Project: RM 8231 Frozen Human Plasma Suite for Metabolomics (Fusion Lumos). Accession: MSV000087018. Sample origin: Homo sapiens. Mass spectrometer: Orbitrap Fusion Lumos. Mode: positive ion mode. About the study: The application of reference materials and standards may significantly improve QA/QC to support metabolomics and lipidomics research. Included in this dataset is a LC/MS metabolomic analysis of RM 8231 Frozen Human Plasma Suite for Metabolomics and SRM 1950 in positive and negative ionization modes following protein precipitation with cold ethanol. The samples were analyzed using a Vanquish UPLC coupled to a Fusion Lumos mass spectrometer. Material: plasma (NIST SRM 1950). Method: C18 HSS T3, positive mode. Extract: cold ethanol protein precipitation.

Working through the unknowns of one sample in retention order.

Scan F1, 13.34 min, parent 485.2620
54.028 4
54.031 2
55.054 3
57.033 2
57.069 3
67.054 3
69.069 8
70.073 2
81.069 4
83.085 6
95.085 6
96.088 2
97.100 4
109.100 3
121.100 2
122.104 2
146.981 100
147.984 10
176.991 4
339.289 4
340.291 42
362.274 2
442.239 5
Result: Ion formula probably C23H43NaO7P+. Possibly formed in the source. (p = 0.61).
Peak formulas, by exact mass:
- 69.069 = C5H9+
- 81.069 = C6H9+
- 83.085 = C6H11+
- 95.085 = C7H11+
- 97.100 = C7H13+
- 146.981 = C2H5NaO4P+
- 176.991 = C3H7NaO5P+

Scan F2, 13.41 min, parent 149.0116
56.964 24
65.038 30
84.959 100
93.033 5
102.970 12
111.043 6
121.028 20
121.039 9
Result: Probably not a sample metabolite as such: calcium adduct ion, CaC3H9O4+. A better scan would help confirm this. (p = 0.94)

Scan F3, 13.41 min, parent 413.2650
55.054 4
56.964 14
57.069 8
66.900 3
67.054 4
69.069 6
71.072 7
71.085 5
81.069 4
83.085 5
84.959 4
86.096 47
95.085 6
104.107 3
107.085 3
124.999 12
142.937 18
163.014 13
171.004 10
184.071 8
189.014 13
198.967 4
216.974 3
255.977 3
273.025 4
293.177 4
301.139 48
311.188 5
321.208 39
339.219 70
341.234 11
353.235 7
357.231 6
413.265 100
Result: By mass alone: 95.085 C7H11+, 86.096 C5H12N+, 83.085 C6H11+, 81.069 C6H9+, 71.085 C5H11+, 69.069 C5H9+, 67.054 C5H7+, 57.069 C4H9+, 55.054 C4H7+.

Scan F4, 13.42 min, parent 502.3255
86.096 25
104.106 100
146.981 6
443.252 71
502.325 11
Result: Likely formula C24H50NO6P ([M+Na]+, ion C24H50NNaO6P+). Likely class: Glycerophospholipids. (p = 1.00).
Peak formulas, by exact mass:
- 86.096 = C5H12N+
- 104.106 = C5H14NO+
- 146.981 = C2H5NaO4P+
- 443.252 = C21H41NaO6P+ (loss of C3H9N)
- 502.325 = C24H50NNaO6P+ (precursor)

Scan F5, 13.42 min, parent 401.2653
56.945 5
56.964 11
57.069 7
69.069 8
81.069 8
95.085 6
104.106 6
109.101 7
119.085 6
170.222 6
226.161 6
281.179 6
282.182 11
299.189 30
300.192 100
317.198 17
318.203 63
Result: The ion is C23H38NaO4+. Another ion of the same compound would help confirm this. Some main peaks are unassigned, so the spectrum may be mixed.

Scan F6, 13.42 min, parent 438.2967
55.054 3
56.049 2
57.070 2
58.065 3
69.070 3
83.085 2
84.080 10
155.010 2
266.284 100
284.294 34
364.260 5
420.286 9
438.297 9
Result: The ion is C21H45NO6P+.

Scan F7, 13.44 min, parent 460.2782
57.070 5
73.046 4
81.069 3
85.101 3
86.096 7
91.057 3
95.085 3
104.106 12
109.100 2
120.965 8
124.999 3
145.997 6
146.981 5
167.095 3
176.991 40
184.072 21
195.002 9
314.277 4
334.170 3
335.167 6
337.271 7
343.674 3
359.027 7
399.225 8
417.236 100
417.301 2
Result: The ion is C21H44NNaO6P+.

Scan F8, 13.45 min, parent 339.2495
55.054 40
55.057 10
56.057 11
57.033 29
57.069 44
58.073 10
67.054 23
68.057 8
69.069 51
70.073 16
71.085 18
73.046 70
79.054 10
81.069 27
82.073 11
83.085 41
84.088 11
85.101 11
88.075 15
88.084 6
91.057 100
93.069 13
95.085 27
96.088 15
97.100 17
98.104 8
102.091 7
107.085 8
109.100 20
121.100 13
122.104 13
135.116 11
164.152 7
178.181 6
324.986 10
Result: Ion formula probably C18H36NaO4+. Another ion of the same compound would help confirm this. (p = 0.89).
Peak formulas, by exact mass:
- 55.054 = C4H7+
- 57.033 = C3H5O+
- 57.069 = C4H9+
- 67.054 = C5H7+
- 69.069 = C5H9+
- 71.085 = C5H11+
- 79.054 = C6H7+
- 81.069 = C6H9+
- 83.085 = C6H11+
- 85.101 = C6H13+
- 93.069 = C7H9+
- 95.085 = C7H11+
- 97.100 = C7H13+
- 107.085 = C8H11+
- 109.100 = C8H13+
- 121.100 = C9H13+
- 135.116 = C10H15+

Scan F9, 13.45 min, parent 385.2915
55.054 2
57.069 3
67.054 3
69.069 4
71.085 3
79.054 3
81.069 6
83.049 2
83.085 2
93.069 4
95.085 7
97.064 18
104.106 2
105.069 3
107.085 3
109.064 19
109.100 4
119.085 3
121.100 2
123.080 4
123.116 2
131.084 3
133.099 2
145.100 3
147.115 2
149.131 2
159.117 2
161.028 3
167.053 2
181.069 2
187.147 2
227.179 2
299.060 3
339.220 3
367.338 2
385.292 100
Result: Ion formula probably C22H41O5+. (p = 0.74).
Peak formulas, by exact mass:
- 55.054 = C4H7+
- 57.069 = C4H9+
- 67.054 = C5H7+
- 69.069 = C5H9+
- 71.085 = C5H11+
- 79.054 = C6H7+
- 81.069 = C6H9+
- 83.049 = C5H7O+
- 83.085 = C6H11+
- 93.069 = C7H9+
- 95.085 = C7H11+
- 97.064 = C6H9O+
- 105.069 = C8H9+
- 107.085 = C8H11+
- 109.064 = C7H9O+
- 109.100 = C8H13+
- 119.085 = C9H11+
- 121.100 = C9H13+
- 123.080 = C8H11O+
- 123.116 = C9H15+
- 131.084 = C10H11+
- 133.099 = C10H13+
- 145.100 = C11H13+
- 147.115 = C11H15+
- 149.131 = C11H17+
- 159.117 = C12H15+
- 187.147 = C14H19+
- 385.292 = C22H41O5+ (precursor)

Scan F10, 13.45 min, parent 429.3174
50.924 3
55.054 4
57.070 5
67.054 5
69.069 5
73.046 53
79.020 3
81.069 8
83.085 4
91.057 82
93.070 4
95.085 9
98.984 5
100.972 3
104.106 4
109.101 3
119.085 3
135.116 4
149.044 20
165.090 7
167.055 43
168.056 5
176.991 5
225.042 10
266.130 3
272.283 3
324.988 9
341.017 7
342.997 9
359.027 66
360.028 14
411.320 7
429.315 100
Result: Likely siloxane background ion. (p = 0.95)

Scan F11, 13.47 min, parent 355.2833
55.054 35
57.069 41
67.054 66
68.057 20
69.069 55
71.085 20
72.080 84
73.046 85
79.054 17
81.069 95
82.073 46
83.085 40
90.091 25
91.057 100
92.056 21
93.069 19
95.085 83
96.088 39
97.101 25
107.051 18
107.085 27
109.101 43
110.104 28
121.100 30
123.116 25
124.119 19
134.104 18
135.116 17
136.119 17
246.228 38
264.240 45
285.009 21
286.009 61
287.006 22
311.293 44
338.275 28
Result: The ion is C21H39O4+. Some main peaks are unassigned, so the spectrum may be mixed.

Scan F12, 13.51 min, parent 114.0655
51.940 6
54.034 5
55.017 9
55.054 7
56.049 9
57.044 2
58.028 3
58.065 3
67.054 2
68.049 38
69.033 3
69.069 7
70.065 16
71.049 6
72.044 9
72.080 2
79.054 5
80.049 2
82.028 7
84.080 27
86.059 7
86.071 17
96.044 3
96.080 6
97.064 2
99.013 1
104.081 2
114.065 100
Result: Likely formula C4H7N3O ([M+H]+, ion C4H8N3O+).

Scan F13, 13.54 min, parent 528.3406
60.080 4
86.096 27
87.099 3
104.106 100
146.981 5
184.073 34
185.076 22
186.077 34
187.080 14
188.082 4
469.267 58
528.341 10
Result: Tentatively the lipid LPC O-18:2 (C26H52NO6P, [M+Na]+). (p = 0.67).
Peak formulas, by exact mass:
- 60.080 = C3H10N+
- 86.096 = C5H12N+
- 104.106 = C5H14NO+
- 146.981 = C2H5NaO4P+
- 469.267 = C23H43NaO6P+ (loss of C3H9N)
- 528.341 = C26H52NNaO6P+ (precursor)

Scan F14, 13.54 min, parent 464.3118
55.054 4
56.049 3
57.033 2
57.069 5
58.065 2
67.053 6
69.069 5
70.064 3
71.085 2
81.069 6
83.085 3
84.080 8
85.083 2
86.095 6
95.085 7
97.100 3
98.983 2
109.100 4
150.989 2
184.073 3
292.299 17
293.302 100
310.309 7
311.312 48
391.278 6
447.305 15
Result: The ion is C23H47NO6P+. Some main peaks are unassigned, so the spectrum may be mixed.

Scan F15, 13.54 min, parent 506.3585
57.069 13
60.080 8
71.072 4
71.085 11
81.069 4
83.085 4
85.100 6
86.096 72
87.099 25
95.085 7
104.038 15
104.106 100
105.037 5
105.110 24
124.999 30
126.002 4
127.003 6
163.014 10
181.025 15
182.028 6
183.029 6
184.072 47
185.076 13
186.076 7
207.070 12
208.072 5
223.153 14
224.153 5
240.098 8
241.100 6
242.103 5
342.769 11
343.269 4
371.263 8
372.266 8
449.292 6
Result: Probably LPC O-18:2, C26H52NO6P, as [M+H]+. (p = 0.73).
Peak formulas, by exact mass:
- 57.069 = C4H9+
- 60.080 = C3H10N+
- 71.085 = C5H11+
- 81.069 = C6H9+
- 83.085 = C6H11+
- 85.100 = C6H13+
- 86.096 = C5H12N+
- 95.085 = C7H11+
- 104.106 = C5H14NO+
- 124.999 = C2H6O4P+
- 163.014 = C5H8O4P+
- 181.025 = C5H10O5P+
- 184.072 = C5H15NO4P+
- 240.098 = C8H19NO5P+
